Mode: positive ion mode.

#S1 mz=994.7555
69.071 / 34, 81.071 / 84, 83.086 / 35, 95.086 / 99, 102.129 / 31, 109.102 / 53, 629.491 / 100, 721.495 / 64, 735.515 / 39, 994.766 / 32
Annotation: Fragments with one fitting formula: 109.102 C8H13+, 95.086 C7H11+, 83.086 C6H11+, 81.071 C6H9+, 69.071 C5H9+. Retention 922 s.

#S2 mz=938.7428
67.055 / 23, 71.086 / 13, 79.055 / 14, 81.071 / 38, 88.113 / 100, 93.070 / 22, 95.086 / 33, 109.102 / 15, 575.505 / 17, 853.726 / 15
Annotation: Best ion formula, uncertain: C58H100NO8+. This ion alone may not settle the call. Estimated probability 0.73. Retention 922 s.

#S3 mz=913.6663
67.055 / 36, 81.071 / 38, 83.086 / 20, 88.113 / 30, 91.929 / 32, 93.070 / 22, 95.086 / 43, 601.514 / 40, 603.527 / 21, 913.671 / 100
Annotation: Best ion formula, uncertain: C57H94KO6+. Retention 922 s.

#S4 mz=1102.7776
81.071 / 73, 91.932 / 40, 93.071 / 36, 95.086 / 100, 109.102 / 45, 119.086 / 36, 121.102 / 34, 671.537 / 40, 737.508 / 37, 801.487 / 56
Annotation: Fragments with one fitting formula: 109.102 C8H13+, 95.086 C7H11+, 93.071 C7H9+, 81.071 C6H9+. Retention 922 s.

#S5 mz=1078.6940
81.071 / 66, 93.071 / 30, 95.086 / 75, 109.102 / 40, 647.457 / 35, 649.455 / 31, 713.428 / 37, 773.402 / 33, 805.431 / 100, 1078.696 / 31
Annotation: Fragments with one fitting formula: 109.102 C8H13+, 95.086 C7H11+, 93.071 C7H9+, 81.071 C6H9+. Retention 922 s.

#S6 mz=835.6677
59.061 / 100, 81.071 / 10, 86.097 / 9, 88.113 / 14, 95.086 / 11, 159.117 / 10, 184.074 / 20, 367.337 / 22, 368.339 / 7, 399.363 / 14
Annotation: Likely the lipid SM 42:2;O2 (C47H93N2O6P, [M+Na]+). This ion alone may not settle the call. Estimated probability 0.88. Retention 923 s.

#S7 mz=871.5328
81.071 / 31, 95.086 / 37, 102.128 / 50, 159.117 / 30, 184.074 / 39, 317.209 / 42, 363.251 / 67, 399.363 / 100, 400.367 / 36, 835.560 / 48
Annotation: Precursor loses HCl to 835.560. Fragments with one fitting formula: 102.128 C6H16N+, 95.086 C7H11+, 81.071 C6H9+. Retention 923 s.

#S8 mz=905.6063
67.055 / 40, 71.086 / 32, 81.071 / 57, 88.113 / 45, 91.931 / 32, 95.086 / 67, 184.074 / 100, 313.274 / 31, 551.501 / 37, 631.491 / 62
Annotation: Fragments with one fitting formula: 95.086 C7H11+, 88.113 C5H14N+, 81.071 C6H9+, 71.086 C5H11+, 67.055 C5H7+. Retention 924 s.

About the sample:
Organism or sample type: Homo sapiens
Mass spectrometer: Q-Exactive
Study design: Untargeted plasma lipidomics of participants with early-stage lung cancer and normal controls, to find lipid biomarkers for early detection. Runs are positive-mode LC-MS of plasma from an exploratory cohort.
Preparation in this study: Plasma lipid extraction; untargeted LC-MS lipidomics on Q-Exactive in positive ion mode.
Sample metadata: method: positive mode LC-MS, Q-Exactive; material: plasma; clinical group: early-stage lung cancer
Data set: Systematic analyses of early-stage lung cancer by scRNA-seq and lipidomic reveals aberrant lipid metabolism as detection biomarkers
